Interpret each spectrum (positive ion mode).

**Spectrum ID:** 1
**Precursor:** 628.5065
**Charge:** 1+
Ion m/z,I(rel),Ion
89.059,1.000,C4H9O2+
101.058,0.202,
177.112,0.184,C8H17O4+
165.091,0.156,C10H13O2+
568.353,0.132,
294.944,0.106,
561.928,0.077,
270.313,0.051,
$$$$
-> C32H70NO10+; most likely C32H66O10 as [M+NH4]+. No structure assigned. Observed at 11.8 min.
Chance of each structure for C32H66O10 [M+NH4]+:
  CCCCCCCCCCCCCCOCCOCCOCCOCCOCCOCCOCCOCCOCCO 0.44
  CCCCCCCCOCCOCCOCCOCCOCCOCCOCCOCCOCCOCCCCCC 0.03
  something else 0.53

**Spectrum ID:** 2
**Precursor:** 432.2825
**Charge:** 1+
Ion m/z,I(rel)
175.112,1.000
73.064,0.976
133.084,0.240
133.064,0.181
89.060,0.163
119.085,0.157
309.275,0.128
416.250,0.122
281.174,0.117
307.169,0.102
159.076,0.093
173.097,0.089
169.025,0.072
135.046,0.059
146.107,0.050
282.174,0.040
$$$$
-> By mass alone: 159.076 C6H11N2O3+, 119.085 C9H11+, 89.060 C4H9O2+. Often a marker: 89.060 (polyethylene glycol unit); isomers are possible. No confident formula. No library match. Observed at 11.1 min.

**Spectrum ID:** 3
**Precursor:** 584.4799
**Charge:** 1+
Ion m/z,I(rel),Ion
133.086,1.000,C6H13O3+
89.060,0.574,C4H9O2+
183.104,0.207,C13H13N+•
525.890,0.190,
567.444,0.174,C30H63O9+ loss of NH3
76.073,0.092,
165.090,0.054,C10H13O2+
221.134,0.046,
$$$$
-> Best ion formula, uncertain: C30H66NO9+. This scan alone may not settle the call. Observed at 10.9 min.

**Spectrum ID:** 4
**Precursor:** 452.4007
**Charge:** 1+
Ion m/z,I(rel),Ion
239.148,1.000,C10H23O6+
435.356,0.204,
75.056,0.083,
$$$$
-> Best ion formula, uncertain: C24H54NO6+. This scan alone may not settle the call. Observed at 11.6 min.
Chance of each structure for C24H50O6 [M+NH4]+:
  CCCCCCCCCCCCCCOCCOCCOCCOCCOCCO 0.23
  CCCCCCCCCCCCC(C)OCCOCCOCCOCCOCCO (in silico) 0.03
  something else 0.74

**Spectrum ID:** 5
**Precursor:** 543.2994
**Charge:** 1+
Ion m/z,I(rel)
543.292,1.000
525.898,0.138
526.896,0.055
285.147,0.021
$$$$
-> Best ion formula, uncertain: C29H44NaO8+. This scan alone may not settle the call. Observed at 11.3 min.

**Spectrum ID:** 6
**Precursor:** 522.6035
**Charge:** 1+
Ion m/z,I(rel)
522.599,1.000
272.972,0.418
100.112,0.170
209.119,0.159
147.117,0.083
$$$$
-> Best ion formula, uncertain: C36H76N+. Observed at 11.0 min.

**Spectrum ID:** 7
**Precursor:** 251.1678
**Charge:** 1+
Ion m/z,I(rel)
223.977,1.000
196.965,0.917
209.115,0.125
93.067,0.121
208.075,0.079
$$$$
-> Best ion formula, uncertain: C15H23O3+. Possibly formed in the source. Some main peaks are unassigned, so the spectrum may be mixed. Observed at 10.7 min.

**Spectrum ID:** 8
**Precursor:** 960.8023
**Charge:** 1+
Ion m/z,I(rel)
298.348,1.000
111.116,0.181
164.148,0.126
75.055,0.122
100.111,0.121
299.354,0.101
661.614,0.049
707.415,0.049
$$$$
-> By mass alone: 111.116 C8H15+, 75.055 C2H7N2O+. No confident formula. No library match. Observed at 11.4 min.

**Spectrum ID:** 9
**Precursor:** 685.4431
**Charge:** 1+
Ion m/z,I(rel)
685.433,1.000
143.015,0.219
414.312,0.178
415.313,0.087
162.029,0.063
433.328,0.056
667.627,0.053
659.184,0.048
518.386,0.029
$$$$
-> Best ion formula, uncertain: C42H63NaO4P+. Another ion of the same compound would help confirm this. Observed at 10.8 min.

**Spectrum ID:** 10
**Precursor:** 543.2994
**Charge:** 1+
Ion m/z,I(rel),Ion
105.070,1.000,C8H9+
409.238,0.390,C26H33O4+ loss of C3H11NaO4
$$$$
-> Best ion formula, uncertain: C29H44NaO8+. Another ion of the same compound would help confirm this. Observed at 10.7 min.

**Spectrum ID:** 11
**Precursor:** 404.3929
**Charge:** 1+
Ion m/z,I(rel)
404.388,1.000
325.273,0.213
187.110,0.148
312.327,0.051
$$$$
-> Best ion formula, uncertain: C27H50NO+. Observed at 11.2 min.

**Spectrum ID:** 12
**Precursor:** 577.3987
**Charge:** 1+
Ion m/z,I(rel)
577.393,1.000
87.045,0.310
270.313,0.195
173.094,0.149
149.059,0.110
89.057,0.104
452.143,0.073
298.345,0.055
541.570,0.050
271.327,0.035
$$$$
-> Best ion formula, uncertain: C28H58NaO10+. Another ion of the same compound would help confirm this. Observed at 11.0 min.

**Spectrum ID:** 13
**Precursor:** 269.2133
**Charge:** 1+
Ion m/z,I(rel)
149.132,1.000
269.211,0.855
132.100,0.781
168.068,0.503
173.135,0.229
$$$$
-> Best ion formula, uncertain: C16H29O3+. Observed at 10.9 min.

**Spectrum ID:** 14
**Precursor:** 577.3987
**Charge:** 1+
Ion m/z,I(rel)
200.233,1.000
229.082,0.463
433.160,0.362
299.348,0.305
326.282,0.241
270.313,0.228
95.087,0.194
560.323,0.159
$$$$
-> Best ion formula, uncertain: C28H58NaO10+. Another ion of the same compound would help confirm this. Observed at 12.0 min.

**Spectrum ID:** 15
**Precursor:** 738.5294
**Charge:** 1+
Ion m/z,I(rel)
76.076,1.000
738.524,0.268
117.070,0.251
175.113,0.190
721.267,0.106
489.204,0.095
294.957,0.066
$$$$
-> By mass alone: 117.070 C9H9+, 76.076 C3H10NO+. No confident formula. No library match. Observed at 10.4 min.

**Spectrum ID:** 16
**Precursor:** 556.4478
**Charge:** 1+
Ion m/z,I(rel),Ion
183.103,1.000,C13H13N+•
89.059,0.891,C4H9O2+
556.443,0.547,C28H62NO9+ (precursor)
371.226,0.352,C16H35O9+ loss of C12H27N
229.140,0.302,
125.058,0.272,
201.113,0.272,C10H17O4+
327.203,0.259,
401.213,0.190,
155.071,0.177,C8H11O3+
184.103,0.169,
155.142,0.163,C10H19O+
239.148,0.153,C10H23O6+
247.151,0.133,
220.123,0.120,
133.085,0.118,C6H13O3+
237.110,0.079,C13H17O4+
113.063,0.078,
521.910,0.076,
269.104,0.056,
$$$$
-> Best ion formula, uncertain: C28H62NO9+. Observed at 11.4 min.

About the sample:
Mass spectrometer: 6560 Q-TOF LC/MS
Study design: Untargeted LC-HRMS lipidomics platform applied to zebrafish liver tissue.
Run type: pooled QC
Dataset: Lipidomics of zebrafish liver tissues
